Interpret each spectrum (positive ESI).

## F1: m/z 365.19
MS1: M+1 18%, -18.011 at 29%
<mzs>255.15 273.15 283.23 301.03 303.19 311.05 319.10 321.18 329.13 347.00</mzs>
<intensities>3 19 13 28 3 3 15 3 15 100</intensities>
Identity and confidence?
Tentative composition C20H29O6+. This spectrum alone may not be enough to confirm it. Retention time: 2146 s. Energy setting: 35.

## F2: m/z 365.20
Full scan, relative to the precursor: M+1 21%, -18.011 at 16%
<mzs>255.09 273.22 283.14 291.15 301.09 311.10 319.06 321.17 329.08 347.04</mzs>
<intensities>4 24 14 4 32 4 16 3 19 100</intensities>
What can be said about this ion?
Tentative composition C20H29O6+. This spectrum alone may not be enough to confirm it. Retention time: 2150 s. Energy setting: 35.

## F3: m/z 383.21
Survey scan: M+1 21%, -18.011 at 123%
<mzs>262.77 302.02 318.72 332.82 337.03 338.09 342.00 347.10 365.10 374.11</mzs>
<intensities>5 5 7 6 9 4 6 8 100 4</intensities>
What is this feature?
Tentative composition C18H32NaO7+. This spectrum alone may not be enough to confirm it. Retention time: 2151 s. Energy setting: 35.

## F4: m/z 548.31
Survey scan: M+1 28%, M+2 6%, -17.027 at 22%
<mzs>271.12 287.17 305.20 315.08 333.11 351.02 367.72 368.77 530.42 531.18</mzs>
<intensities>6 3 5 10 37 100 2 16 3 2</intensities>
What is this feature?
Tentative composition C26H46NO11+. This spectrum alone may not be enough to confirm it. Retention time: 2163 s. Energy setting: 35.

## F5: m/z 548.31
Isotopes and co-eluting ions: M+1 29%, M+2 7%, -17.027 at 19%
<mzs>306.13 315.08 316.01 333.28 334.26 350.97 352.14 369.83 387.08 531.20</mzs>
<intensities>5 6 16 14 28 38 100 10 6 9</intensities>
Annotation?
Tentative composition C26H46NO11+. This spectrum alone may not be enough to confirm it. (p = 0.64). Retention time: 2169 s. Energy setting: 35.

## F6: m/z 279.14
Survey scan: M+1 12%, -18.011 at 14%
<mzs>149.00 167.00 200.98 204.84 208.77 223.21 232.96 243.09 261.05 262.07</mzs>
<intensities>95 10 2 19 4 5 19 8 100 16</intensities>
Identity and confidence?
Tentative composition C14H19N2O4+. This spectrum alone may not be enough to confirm it. Retention time: 2182 s. Energy setting: 35.

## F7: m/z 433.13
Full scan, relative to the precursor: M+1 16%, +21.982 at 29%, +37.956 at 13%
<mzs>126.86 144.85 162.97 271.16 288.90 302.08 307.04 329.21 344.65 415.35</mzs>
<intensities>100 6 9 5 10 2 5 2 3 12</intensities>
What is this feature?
Tentative composition C18H25O12+. This spectrum alone may not be enough to confirm it. Retention time: 2187 s. Energy setting: 35.

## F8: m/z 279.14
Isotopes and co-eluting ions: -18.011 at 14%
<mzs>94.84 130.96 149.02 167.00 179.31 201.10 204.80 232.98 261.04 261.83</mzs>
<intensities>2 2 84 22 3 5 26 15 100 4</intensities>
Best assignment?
Tentative composition C19H19O2+. This spectrum alone may not be enough to confirm it. Retention time: 2191 s. Energy setting: 35.

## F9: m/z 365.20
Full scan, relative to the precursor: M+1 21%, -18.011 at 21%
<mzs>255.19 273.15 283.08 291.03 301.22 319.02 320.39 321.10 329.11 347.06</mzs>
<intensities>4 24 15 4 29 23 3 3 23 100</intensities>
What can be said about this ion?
Tentative composition C20H29O6+. This spectrum alone may not be enough to confirm it. Retention time: 2198 s. Energy setting: 35.

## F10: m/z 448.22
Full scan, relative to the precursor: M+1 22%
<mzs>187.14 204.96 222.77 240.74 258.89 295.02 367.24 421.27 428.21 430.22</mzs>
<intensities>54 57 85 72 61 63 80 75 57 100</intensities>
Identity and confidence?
Tentative composition C20H34NO10+. This spectrum alone may not be enough to confirm it. Retention time: 2214 s. Energy setting: 35.

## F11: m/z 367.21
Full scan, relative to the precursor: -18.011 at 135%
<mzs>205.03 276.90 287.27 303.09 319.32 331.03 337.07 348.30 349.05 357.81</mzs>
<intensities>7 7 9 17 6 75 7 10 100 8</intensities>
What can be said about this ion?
Tentative composition C20H31O6+. This spectrum alone may not be enough to confirm it. Retention time: 2261 s. Energy setting: 35.

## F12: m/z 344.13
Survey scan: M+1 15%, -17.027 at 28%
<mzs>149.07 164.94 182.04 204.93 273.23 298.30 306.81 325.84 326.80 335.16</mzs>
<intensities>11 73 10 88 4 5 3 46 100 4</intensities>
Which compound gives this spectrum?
Tentative composition C15H22NO8+. This spectrum alone may not be enough to confirm it. Retention time: 2263 s. Energy setting: 35.

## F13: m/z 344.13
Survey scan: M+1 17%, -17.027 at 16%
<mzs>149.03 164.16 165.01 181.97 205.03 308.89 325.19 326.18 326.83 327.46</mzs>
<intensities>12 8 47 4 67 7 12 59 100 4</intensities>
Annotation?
Tentative composition C15H22NO8+. This spectrum alone may not be enough to confirm it. Retention time: 2265 s. Energy setting: 35.

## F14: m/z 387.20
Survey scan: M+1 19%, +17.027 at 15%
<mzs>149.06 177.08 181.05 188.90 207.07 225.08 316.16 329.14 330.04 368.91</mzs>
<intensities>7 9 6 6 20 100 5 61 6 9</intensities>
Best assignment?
Tentative composition C19H31O8+. This spectrum alone may not be enough to confirm it. (p = 0.84). Retention time: 2269 s. Energy setting: 35.
Chance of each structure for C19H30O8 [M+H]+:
CC(=O)C=CC12OC1(C)CC(OC1OC(CO)C(O)C(O)C1O)CC2(C)C: 12%
CC(=O)C=CC12OC(CC1(C)C)CC2(C)OC1OC(CO)C(O)C(O)C1O: 3%
none of these: 85%

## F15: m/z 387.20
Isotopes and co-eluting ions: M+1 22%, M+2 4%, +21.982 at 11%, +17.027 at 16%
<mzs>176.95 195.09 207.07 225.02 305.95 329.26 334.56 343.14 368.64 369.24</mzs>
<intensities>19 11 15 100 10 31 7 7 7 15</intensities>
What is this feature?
Tentative composition C19H31O8+. This spectrum alone may not be enough to confirm it. Retention time: 2273 s. Energy setting: 35.

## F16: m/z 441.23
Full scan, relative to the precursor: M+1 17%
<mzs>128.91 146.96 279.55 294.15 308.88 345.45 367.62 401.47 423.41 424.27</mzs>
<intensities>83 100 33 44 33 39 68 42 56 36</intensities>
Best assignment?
Tentative composition C20H33N4O7+. This spectrum alone may not be enough to confirm it. Retention time: 2275 s. Energy setting: 35.

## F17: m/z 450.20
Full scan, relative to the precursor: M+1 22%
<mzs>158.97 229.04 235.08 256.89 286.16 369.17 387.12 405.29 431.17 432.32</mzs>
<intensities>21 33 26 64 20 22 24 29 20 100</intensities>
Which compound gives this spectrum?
Tentative composition C19H32NO11+. This spectrum alone may not be enough to confirm it. Retention time: 2281 s. Energy setting: 35.

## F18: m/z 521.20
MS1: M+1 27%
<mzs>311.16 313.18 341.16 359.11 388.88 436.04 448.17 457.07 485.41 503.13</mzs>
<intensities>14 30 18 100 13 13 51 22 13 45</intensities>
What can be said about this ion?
Tentative composition C26H33O11+. This spectrum alone may not be enough to confirm it. Retention time: 2312 s. Energy setting: 35.

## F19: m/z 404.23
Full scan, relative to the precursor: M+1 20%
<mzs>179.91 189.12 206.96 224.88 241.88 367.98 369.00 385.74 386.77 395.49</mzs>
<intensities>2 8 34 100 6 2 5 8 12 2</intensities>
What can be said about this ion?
Tentative composition C19H34NO8+. This spectrum alone may not be enough to confirm it. Retention time: 2315 s. Energy setting: 35.

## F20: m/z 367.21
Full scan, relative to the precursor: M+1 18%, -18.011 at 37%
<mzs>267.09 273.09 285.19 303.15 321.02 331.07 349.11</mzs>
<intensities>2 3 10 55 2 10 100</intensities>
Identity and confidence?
Tentative composition C20H31O6+. This spectrum alone may not be enough to confirm it. Retention time: 2326 s. Energy setting: 35.

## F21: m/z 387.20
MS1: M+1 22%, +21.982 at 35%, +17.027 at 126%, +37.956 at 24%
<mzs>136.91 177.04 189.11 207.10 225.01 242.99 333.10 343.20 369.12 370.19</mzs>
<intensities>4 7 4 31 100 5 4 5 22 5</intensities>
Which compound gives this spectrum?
Tentative composition C19H31O8+. This spectrum alone may not be enough to confirm it. Retention time: 2327 s. Energy setting: 35.

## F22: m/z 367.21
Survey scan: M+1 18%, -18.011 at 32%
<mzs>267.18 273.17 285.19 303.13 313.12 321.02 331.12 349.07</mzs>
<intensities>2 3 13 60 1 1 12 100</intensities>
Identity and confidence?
Tentative composition C20H31O6+. This spectrum alone may not be enough to confirm it. Retention time: 2331 s. Energy setting: 35.

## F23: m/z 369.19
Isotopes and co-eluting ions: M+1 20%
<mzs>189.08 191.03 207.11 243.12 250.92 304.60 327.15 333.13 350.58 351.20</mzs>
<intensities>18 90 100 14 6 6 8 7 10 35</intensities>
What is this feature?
Tentative composition C19H29O7+. This spectrum alone may not be enough to confirm it. Retention time: 2333 s. Energy setting: 35.

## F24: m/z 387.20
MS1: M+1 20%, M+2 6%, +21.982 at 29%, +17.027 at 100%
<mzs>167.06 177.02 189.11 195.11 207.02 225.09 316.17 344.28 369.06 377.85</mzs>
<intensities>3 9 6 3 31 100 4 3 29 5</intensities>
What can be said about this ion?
Tentative composition C19H31O8+. This spectrum alone may not be enough to confirm it. Retention time: 2334 s. Energy setting: 35.

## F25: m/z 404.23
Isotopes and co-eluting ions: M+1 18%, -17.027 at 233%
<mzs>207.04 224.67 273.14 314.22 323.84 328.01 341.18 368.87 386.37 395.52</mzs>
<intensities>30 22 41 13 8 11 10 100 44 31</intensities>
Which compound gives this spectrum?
Tentative composition C19H34NO8+. This spectrum alone may not be enough to confirm it. Retention time: 2342 s. Energy setting: 35.

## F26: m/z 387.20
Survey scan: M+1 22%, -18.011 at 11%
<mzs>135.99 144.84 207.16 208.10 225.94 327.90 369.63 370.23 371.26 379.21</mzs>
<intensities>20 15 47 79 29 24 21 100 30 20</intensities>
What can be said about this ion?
Tentative composition C19H31O8+. This spectrum alone may not be enough to confirm it. Retention time: 2347 s. Energy setting: 35.

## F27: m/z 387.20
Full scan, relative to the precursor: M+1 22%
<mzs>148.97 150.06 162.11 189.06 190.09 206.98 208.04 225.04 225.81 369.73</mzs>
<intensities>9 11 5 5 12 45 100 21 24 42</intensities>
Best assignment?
Tentative composition C19H31O8+. This spectrum alone may not be enough to confirm it. Retention time: 2350 s. Energy setting: 35.

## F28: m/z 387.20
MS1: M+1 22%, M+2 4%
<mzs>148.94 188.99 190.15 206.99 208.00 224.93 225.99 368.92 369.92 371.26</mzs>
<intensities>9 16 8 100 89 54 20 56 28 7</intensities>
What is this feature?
Tentative composition C19H31O8+. This spectrum alone may not be enough to confirm it. Retention time: 2354 s. Energy setting: 35.

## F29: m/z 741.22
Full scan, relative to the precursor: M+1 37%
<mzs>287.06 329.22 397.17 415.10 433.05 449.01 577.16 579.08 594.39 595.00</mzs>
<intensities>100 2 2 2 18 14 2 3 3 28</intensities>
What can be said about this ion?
Tentative composition C33H41O19+. This spectrum alone may not be enough to confirm it. (p = 0.80). Retention time: 2457 s. Energy setting: 35.
Chance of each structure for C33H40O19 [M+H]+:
Kaempferol-3-Glucoside-2''-Rhamnoside-7-Rhamnoside, CC1OC(Oc2cc(O)c3c(=O)c(OC4OC(CO)C(O)C(O)C4OC4OC(C)C(O)C(O)C4O)c(-c4ccc(O)cc4)oc3c2)C(O)C(O)C1O: 18%
CC1OC(Oc2c(-c3ccc(O)cc3)oc3cc(OC4OC(CO)C(O)C(O)C4OC4OC(C)C(O)C(O)C4O)cc(O)c3c2=O)C(O)C(O)C1O: 10%
CC1OC(Oc2cc(O)c3c(=O)c(OC4OC(C)C(O)C(O)C4OC4OC(CO)C(O)C(O)C4O)c(-c4ccc(O)cc4)oc3c2)C(O)C(O)C1O: 7%
CC1OC(Oc2cc(O)c3c(=O)c(OC4OC(C)C(OC5OC(CO)C(O)C(O)C5O)C(O)C4O)c(-c4ccc(O)cc4)oc3c2)C(O)C(O)C1O: 5%
Grosvenorine, CC1OC(Oc2c(-c3ccc(O)cc3)oc3cc(OC4OC(C)C(O)C(O)C4OC4OC(CO)C(O)C(O)C4O)cc(O)c3c2=O)C(O)C(O)C1O: 4%
none of these: 56%

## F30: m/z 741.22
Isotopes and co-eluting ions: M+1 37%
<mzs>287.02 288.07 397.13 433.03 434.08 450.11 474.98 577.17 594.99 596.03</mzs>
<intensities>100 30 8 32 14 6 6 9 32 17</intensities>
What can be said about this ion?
Ion C33H41O19+, likely [M+H]+ of C33H40O19; structure open. This spectrum alone may not be enough to confirm it. (p = 0.70). Retention time: 2458 s. Energy setting: 35.
Chance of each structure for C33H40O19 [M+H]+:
Kaempferol-3-Glucoside-2''-Rhamnoside-7-Rhamnoside, CC1OC(Oc2cc(O)c3c(=O)c(OC4OC(CO)C(O)C(O)C4OC4OC(C)C(O)C(O)C4O)c(-c4ccc(O)cc4)oc3c2)C(O)C(O)C1O: 18%
CC1OC(Oc2c(-c3ccc(O)cc3)oc3cc(OC4OC(CO)C(O)C(O)C4OC4OC(C)C(O)C(O)C4O)cc(O)c3c2=O)C(O)C(O)C1O: 10%
CC1OC(Oc2cc(O)c3c(=O)c(OC4OC(C)C(O)C(O)C4OC4OC(CO)C(O)C(O)C4O)c(-c4ccc(O)cc4)oc3c2)C(O)C(O)C1O: 7%
CC1OC(Oc2cc(O)c3c(=O)c(OC4OC(C)C(OC5OC(CO)C(O)C(O)C5O)C(O)C4O)c(-c4ccc(O)cc4)oc3c2)C(O)C(O)C1O: 5%
Grosvenorine, CC1OC(Oc2c(-c3ccc(O)cc3)oc3cc(OC4OC(C)C(O)C(O)C4OC4OC(CO)C(O)C(O)C4O)cc(O)c3c2=O)C(O)C(O)C1O: 4%
none of these: 56%

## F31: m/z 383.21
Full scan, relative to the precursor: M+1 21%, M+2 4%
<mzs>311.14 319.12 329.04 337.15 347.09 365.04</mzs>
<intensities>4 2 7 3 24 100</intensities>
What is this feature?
Tentative composition C18H32NaO7+. This spectrum alone may not be enough to confirm it. Retention time: 2503 s. Energy setting: 35.

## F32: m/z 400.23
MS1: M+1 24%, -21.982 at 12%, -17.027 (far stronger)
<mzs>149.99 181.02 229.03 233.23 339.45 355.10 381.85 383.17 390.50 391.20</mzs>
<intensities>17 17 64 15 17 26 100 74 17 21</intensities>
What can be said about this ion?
Tentative composition C20H34NO7+. This spectrum alone may not be enough to confirm it. Retention time: 2518 s. Energy setting: 35.

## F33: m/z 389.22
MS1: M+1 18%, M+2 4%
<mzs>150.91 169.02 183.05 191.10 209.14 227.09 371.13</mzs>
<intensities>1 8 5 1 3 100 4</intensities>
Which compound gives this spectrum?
Tentative composition C19H33O8+. This spectrum alone may not be enough to confirm it. Retention time: 2531 s. Energy setting: 35.

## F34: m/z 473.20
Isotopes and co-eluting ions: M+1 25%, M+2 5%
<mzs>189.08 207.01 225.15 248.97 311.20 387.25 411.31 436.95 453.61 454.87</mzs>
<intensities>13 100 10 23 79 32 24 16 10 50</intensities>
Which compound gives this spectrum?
Tentative composition C22H33O11+. This spectrum alone may not be enough to confirm it. Retention time: 2536 s. Energy setting: 35.

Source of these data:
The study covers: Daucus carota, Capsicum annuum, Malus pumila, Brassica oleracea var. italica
MS platform: LTQ-FT (Thermo Fisher Scientific)
Sample: tissue: fruit; organism: Cucurbita maxima; isolate: KDRI2022_SE62_KP014
Study: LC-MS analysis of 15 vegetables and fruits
